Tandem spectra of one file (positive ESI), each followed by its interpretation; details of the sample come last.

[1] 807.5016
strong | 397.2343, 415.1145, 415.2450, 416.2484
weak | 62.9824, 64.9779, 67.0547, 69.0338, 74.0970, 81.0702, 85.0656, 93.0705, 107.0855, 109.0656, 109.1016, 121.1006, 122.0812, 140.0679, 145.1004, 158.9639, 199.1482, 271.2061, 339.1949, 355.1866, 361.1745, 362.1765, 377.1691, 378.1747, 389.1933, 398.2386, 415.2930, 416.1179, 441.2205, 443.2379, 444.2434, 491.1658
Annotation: Ion formula probably C46H72NaO10+. Retention 8.3 min.

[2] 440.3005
strong | 74.0970, 283.1691
weak | 57.0706 [C4H9+], 75.1003, 81.0705, 93.0705, 95.0859, 107.0859, 109.1014, 119.0858, 121.1015, 131.0858, 133.1012, 147.0805, 147.1169, 195.1173, 223.1125, 237.1636 [C18H21+], 240.1509, 241.1583, 255.1741, 265.1586, 268.1457, 284.1729, 311.1636, 329.1745, 343.2239, 381.2021, 397.1605
Annotation: Ion formula probably C24H42NO6+. This spectrum alone may not be enough to confirm it. (p = 0.66). Retention 8.3 min.

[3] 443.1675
strong | 74.0970, 265.1586 [C19H21O+], 283.1690 [C19H23O2+], 284.1725
weak | 57.0705 [C4H9+], 69.0705 [C5H9+], 81.0704 [C6H9+], 93.0702 [C7H9+], 95.0860 [C7H11+], 105.0703 [C8H9+], 107.0858 [C8H11+], 109.1014 [C8H13+], 113.0599 [C6H9O2+], 119.0855 [C9H11+], 121.1012, 123.1166, 131.0855, 133.1012, 135.1169, 145.1011, 147.0806 [C10H11O+], 147.1167, 159.1169, 173.1324, 185.1331 [C14H17+], 195.1173 [C15H15+], 197.1326 [C15H17+], 209.1330 [C16H17+], 237.1622, 241.1566 [C15H22NaO+], 255.1743 [C18H23O+], 268.1451, 311.1615 [C18H24NaO3+], 317.2107, 329.1734 [C18H26NaO4+], 331.1857
Annotation: Ion formula probably C22H28NaO8+. (p = 0.65). Retention 8.4 min.

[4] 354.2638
strong | 57.0706 [C4H9+], 69.0704 [C5H9+], 74.0970, 81.0704 [C6H9+], 95.0859 [C7H11+], 107.0858 [C8H11+], 109.1014 [C8H13+], 121.1013, 123.1169, 133.1011, 137.1325 [C10H17+], 145.1011, 147.1169, 159.1166, 171.1168 [C13H15+], 173.1323, 189.1273 [C13H17O+], 199.1479, 211.1480, 223.1482 [C17H19+], 225.1637 [C17H21+], 251.1788, 259.1330, 259.2052 [C18H27O+ loss of C2H9NO3], 267.2100, 269.2256, 277.2156, 293.2258, 295.1688, 311.2363, 312.1959, 339.2323
weak | 119.0855 [C9H11+], 235.1325, 241.1945, 296.1719
Annotation: Ion formula probably C20H36NO4+. (p = 0.60). Retention 8.4 min.

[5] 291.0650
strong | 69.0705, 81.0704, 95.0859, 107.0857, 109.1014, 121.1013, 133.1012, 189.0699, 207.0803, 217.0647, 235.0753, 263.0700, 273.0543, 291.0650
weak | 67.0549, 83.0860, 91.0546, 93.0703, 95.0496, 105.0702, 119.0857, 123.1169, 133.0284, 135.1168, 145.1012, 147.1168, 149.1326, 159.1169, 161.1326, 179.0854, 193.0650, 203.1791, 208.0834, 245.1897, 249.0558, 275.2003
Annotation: Ion formula probably C18H11O4+. Retention 8.4 min.

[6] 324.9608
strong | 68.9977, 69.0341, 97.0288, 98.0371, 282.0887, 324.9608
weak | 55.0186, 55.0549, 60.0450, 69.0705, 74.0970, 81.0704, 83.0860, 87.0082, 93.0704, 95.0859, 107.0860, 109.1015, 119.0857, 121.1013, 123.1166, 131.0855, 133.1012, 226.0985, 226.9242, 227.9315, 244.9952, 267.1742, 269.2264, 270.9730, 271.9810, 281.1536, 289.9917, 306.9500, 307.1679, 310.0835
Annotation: Mass differences fit H2O to 306.9500. Low-mass fragments fit 119.0857 C9H11+, 109.1015 C8H13+, 107.0860 C8H11+, 97.0288 C5H5O2+, 95.0859 C7H11+, 93.0704 C7H9+, 87.0082 C3H3O3+, 83.0860 C6H11+, 81.0704 C6H9+. Retention 8.4 min.

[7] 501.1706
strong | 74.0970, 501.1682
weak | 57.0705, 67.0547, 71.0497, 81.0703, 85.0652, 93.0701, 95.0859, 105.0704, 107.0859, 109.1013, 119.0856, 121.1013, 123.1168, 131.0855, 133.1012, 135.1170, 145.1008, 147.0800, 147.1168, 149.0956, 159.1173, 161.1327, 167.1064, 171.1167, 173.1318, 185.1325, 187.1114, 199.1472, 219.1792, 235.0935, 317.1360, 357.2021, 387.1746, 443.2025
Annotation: Low-mass fragments fit 161.1327 C12H17+, 119.0856 C9H11+, 109.1013 C8H13+, 107.0859 C8H11+, 105.0704 C8H9+, 95.0859 C7H11+, 93.0701 C7H9+, 81.0703 C6H9+, 74.0970 C4H12N+, 71.0497 C4H7O+. Retention 8.4 min.

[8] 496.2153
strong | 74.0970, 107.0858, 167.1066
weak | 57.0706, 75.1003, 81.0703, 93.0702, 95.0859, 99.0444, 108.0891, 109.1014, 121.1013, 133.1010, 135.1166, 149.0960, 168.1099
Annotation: Formula candidates: C28H34NO5S+ 0.28; C22H35NNaO10+ 0.13. Low-mass fragments fit 107.0858 C8H11+, 99.0444 C5H7O2+, 74.0970 C4H12N+. Retention 8.4 min.

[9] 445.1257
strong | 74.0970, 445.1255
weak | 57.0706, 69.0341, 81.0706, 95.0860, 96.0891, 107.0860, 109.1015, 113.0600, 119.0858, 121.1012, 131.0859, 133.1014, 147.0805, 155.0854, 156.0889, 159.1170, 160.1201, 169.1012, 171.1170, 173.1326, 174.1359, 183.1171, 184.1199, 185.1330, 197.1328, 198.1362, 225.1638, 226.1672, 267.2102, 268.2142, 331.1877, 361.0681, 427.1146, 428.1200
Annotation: Low-mass fragments fit 171.1170 C13H15+, 169.1012 C13H13+, 155.0854 C12H11+, 119.0858 C9H11+, 113.0600 C6H9O2+, 109.1015 C8H13+, 107.0860 C8H11+, 95.0860 C7H11+. Retention 8.4 min.

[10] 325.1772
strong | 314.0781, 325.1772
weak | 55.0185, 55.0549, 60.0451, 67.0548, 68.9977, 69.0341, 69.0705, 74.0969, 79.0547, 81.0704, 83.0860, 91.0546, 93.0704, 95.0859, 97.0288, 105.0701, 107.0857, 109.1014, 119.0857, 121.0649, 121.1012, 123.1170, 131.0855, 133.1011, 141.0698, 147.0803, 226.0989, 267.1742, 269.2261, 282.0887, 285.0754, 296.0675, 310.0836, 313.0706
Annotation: Ion formula C19H26NaO3+; adduct and structure open. Another ion of the same compound would help confirm this. Retention 8.4 min.

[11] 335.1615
strong | 74.0970, 81.0704 [C6H9+], 95.0859 [C7H11+], 107.0857 [C8H11+], 109.1014 [C8H13+], 119.0856 [C9H11+], 121.1012, 133.1011, 167.0620, 175.1479 [C13H19+], 213.0674, 215.0643, 335.1612 [C20H24NaO3+ precursor]
weak | 55.0549 [C4H7+], 69.0704 [C5H9+], 93.0702 [C7H9+], 99.0444 [C5H7O2+], 101.0600 [C5H9O2+], 105.0701 [C8H9+], 123.1168, 131.0855, 135.1167, 145.1011, 147.1168, 149.0959, 159.1167, 163.1115 [C11H15O+], 169.0593, 173.1322, 185.0727, 193.1219 [C12H17O2+], 253.1950, 257.1894, 271.2046, 299.2000, 317.2102
Annotation: C20H24NaO3+; most likely C20H24O3 as [M+Na]+. No structure assigned. Another ion of the same compound would help confirm this. (p = 0.78). Retention 8.5 min.

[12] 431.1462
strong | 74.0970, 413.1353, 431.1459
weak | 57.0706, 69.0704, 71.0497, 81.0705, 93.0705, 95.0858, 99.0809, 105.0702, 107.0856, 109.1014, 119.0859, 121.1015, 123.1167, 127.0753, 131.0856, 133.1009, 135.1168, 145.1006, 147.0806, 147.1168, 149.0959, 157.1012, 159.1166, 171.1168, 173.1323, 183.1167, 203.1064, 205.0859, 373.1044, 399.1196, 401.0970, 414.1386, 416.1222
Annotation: Low-mass fragments fit 171.1168 C13H15+, 157.1012 C12H13+, 127.0753 C7H11O2+, 119.0859 C9H11+, 109.1014 C8H13+, 107.0856 C8H11+, 105.0702 C8H9+, 99.0809 C6H11O+, 95.0858 C7H11+, 93.0705 C7H9+, 81.0705 C6H9+, 74.0970 C4H12N+, 71.0497 C4H7O+, 69.0704 C5H9+. Retention 8.5 min.

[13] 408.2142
strong | 74.0970 [C4H12N+], 337.1769 [C20H26NaO3+ loss of C3H5NO], 338.1803
weak | 57.0705, 95.0859, 107.0860, 339.1852, 353.1013, 405.2788, 408.2094
Annotation: Ion formula probably C23H31NNaO4+. Another ion of the same compound would help confirm this. (p = 0.75). Retention 8.5 min.

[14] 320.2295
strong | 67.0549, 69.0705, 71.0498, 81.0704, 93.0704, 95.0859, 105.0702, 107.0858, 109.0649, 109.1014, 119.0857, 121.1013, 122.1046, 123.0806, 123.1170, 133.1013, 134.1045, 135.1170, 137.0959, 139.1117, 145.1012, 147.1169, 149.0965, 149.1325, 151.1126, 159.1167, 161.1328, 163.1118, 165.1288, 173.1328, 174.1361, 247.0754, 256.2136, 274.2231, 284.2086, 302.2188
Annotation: Ion formula probably C20H31O3+. The selected precursor is its M+1 isotope peak. (p = 0.81). Retention 8.5 min.

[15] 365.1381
strong | 74.0970, 121.1013, 173.1324, 277.1221 [C19H17O2+ loss of C3H4O3], 305.1168 [C20H17O3+ loss of C2H4O2], 308.1033, 332.1039 [C21H16O4+•], 333.1103, 347.1273 [C22H19O4+ loss of H2O], 348.1320
weak | 57.0706 [C4H9+], 81.0703 [C6H9+], 93.0702 [C7H9+], 95.0860 [C7H11+], 105.0701 [C8H9+], 107.0858 [C8H11+], 109.1014 [C8H13+], 119.0857 [C9H11+], 123.1170, 133.1012, 145.1013, 147.1165, 159.1167, 174.1357, 191.0338 [C10H7O4+], 246.1031, 262.0981, 289.1217, 301.2523, 304.1096 [C20H16O3+•], 306.1208, 307.0956, 319.1325 [C21H19O3+ loss of CH2O2], 322.1201 [C20H18O4+•], 323.1265, 329.1168 [C22H17O3+ loss of 2 H2O]
Annotation: Ion formula probably C22H21O5+. (p = 0.84). Retention 8.6 min.

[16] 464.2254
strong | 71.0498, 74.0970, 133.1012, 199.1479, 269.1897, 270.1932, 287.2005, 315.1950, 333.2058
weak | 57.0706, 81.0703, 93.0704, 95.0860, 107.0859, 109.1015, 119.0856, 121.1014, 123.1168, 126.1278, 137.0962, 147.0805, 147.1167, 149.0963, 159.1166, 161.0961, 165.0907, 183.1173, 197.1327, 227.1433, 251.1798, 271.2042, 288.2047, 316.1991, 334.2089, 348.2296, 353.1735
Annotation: Low-mass fragments fit 137.0962 C9H13O+, 126.1278 C8H16N+, 119.0856 C9H11+, 109.1015 C8H13+, 107.0859 C8H11+, 95.0860 C7H11+, 93.0704 C7H9+, 81.0703 C6H9+, 74.0970 C4H12N+. Retention 8.6 min.

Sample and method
Source given for the study: environmental samples
Instrument: Q Exactive HF
Preparation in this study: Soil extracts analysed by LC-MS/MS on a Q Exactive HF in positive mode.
Setting: forest
Method: positive mode LC-MS/MS, Q Exactive HF
Material: forest soil
Title: Tuebingen Forest Soil Meta-Metabolome
Keywords: Soil, Meta-Metabolome
Accession: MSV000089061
